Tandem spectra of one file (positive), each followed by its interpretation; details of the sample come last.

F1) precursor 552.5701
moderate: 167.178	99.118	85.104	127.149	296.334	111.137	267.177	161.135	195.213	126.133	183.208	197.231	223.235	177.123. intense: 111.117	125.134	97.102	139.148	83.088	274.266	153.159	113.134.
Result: Tentative composition C36H74NO2+. RT 19.0 min.

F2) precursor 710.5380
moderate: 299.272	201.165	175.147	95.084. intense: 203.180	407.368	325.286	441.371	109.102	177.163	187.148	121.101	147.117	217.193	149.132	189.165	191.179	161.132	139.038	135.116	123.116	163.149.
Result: Tentative composition C44H72NO6+. Estimated probability 0.75. RT 18.9 min.
Peak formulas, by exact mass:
  123.116 C9H15+
  135.116 C10H15+
  139.038 C7H7O3+
  147.117 C11H15+
  149.132 C11H17+
  175.147 C13H19+
  177.163 C13H21+
  191.179 C14H23+
  217.193 C16H25+
  299.272 C22H35+
  325.286 C24H37+
  441.371 C30H49O2+

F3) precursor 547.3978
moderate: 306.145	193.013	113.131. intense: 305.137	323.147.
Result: Ion C33H55O6+, likely [M+H]+ of C33H54O6; structure open. Likely class: Benzene and substituted derivatives. Estimated probability 0.94. RT 18.5 min.
Peak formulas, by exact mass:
  113.131 C8H17+
  193.013 C9H5O5+
  305.137 C17H21O5+
  306.145 C17H22O5+•
  323.147 C17H23O6+
Possible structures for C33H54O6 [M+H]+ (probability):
  Tris(2-ethylhexyl)trimellitate, CCCCC(CC)COC(=O)c1ccc(C(=O)OCC(CC)CCCC)c(C(=O)OCC(CC)CCCC)c1 (30%)
  trioctyl benzene-1,2,4-tricarboxylate, CCCCCCCCOC(=O)c1ccc(C(=O)OCCCCCCCC)c(C(=O)OCCCCCCCC)c1 (15%)
  tris(6-methylheptyl) benzene-1,2,4-tricarboxylate, CC(C)CCCCCOC(=O)c1ccc(C(=O)OCCCCCC(C)C)c(C(=O)OCCCCCC(C)C)c1 (14%)
  not listed (41%)

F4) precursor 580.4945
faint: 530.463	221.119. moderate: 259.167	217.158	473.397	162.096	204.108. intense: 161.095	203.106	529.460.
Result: Formula candidates: C35H66NO5+ (71% of fragment height). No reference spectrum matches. RT 18.7 min.

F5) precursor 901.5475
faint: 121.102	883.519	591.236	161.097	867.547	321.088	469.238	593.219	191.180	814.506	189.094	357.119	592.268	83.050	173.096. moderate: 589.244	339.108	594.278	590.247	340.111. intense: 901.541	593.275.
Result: Tentative composition C55H73N4O7+. Likely class: Tetrapyrroles and derivatives. Estimated probability 0.57. RT 18.6 min.
Peak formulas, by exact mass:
  173.096 C12H13O+
  589.244 C35H33N4O5+
  591.236 C37H35O7+
  592.268 C37H38NO6+
  593.275 C35H37N4O5+
  901.541 precursor

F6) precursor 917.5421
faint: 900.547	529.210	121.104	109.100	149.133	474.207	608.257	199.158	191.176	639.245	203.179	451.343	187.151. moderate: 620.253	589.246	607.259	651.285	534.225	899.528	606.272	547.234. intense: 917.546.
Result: Precursor loses H2O to 899.528. No formula scored well. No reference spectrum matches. RT 18.5 min.

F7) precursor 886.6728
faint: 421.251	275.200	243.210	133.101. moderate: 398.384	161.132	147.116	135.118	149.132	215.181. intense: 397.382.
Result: Small ions: 149.132 C11H17+, 147.116 C11H15+. No formula scored well. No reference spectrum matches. RT 18.6 min.

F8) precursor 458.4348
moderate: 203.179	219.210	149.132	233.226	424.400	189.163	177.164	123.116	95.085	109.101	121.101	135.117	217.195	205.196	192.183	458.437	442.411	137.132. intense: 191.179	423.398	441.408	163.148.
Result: The ion is C31H56NO+. RT 18.4 min.

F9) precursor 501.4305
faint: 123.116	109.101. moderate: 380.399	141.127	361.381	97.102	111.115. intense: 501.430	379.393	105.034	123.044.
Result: Small ions: 141.127 C9H17O+, 123.116 C9H15+. No formula scored well. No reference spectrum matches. RT 19.0 min.

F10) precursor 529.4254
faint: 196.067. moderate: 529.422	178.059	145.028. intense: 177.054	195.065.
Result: Tentative composition C34H57O4+. A better scan would help confirm this. Estimated probability 0.87. RT 18.9 min.
Peak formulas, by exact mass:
  145.028 C9H5O2+
  177.054 C10H9O3+
  195.065 C10H11O4+
  529.422 precursor

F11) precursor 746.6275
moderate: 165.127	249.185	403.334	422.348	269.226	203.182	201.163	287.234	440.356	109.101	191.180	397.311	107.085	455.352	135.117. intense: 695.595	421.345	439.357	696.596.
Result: The ion is C46H84NO6+. A better scan would help confirm this. RT 18.9 min.

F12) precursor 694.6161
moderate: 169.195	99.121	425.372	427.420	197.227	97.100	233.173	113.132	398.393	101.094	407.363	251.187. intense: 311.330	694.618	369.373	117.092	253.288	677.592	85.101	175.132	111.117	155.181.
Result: Small ions: 113.132 C8H17+, 111.117 C8H15+, 97.100 C7H13+, 85.101 C6H13+. No formula scored well. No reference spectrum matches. RT 19.2 min.

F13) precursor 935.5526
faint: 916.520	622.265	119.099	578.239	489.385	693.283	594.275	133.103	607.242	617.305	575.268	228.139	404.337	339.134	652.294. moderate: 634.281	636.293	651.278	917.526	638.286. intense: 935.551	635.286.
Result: No formula scored well. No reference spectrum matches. RT 18.5 min.

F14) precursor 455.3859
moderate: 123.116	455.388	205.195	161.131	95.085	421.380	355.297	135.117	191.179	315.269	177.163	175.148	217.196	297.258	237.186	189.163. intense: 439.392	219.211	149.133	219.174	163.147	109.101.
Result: The ion is C31H51O2+. Estimated probability 0.99. RT 18.5 min.
Peak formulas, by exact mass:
  95.085 C7H11+
  109.101 C8H13+
  123.116 C9H15+
  135.117 C10H15+
  163.147 C12H19+
  175.148 C13H19+
  177.163 C13H21+
  189.163 C14H21+
  205.195 C15H25+
  219.211 C16H27+
  355.297 C25H39O+
  455.388 precursor

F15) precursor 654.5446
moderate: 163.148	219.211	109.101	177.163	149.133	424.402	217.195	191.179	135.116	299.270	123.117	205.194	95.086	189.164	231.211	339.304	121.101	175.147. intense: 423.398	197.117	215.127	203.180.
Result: Ion C42H72NO4+, likely [M+NH4]+ of C42H68O4; structure open. Estimated probability 0.85. RT 18.9 min.
Peak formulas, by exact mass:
  95.086 C7H11+
  109.101 C8H13+
  123.117 C9H15+
  135.116 C10H15+
  163.148 C12H19+
  175.147 C13H19+
  177.163 C13H21+
  191.179 C14H23+
  197.117 C11H17O3+
  205.194 C15H25+
  215.127 C11H19O4+
  299.270 C22H35+
  339.304 C25H39+
  423.398 C31H51+

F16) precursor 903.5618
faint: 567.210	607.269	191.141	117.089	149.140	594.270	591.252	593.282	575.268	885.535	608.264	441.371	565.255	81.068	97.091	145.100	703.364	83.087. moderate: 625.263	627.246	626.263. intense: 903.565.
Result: Small ions: 145.100 C11H13+. No formula scored well. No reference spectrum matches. RT 19.1 min.

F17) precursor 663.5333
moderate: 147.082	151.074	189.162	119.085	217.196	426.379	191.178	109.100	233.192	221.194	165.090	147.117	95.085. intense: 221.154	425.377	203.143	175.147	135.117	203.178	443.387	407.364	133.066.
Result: Small ions: 135.117 C10H15+, 119.085 C9H11+, 109.100 C8H13+, 95.085 C7H11+. No formula scored well. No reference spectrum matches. RT 18.5 min.

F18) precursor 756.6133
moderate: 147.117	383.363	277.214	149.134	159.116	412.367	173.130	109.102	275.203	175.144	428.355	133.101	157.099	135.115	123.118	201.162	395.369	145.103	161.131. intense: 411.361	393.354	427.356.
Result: Tentative composition C47H82NO6+. RT 18.8 min.

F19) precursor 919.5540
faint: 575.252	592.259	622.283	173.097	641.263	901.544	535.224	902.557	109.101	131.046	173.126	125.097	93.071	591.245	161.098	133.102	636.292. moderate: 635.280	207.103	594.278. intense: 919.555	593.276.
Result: Tentative composition C55H75N4O8+. This ion alone may not settle the call. Estimated probability 0.52. RT 18.6 min.
Peak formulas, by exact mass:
  109.101 C8H13+
  207.103 C15H13N+•
  575.252 C36H35N2O5+
  592.259 C32H38N3O8+
  593.276 C37H39NO6+•
  636.292 C39H42NO7+
  901.544 C55H73N4O7+
  919.555 precursor

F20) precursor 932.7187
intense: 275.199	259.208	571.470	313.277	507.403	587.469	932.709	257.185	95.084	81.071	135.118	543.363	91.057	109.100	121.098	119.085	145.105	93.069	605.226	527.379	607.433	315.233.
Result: Small ions: 119.085 C9H11+, 93.069 C7H9+. No formula scored well. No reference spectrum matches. RT 18.7 min.

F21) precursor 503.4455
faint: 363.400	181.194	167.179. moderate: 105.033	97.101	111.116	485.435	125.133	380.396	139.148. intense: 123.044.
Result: Ion C33H59O3+, likely [M+H]+ of C33H58O3; structure open. RT 19.0 min.

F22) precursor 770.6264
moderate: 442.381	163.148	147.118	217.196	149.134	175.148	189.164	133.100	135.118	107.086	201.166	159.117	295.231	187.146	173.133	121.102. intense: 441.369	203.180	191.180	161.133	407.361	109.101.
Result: Tentative composition C48H84NO6+. This ion alone may not settle the call. RT 18.4 min.

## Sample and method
Sample origin: Euphorbia amygdaloides
Acquired on: Maxis II q-TOF
Study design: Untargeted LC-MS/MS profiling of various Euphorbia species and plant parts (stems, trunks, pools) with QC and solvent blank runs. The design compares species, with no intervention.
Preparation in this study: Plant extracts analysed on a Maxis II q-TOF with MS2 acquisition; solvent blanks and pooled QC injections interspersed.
Data set: Various plant parts
MassIVE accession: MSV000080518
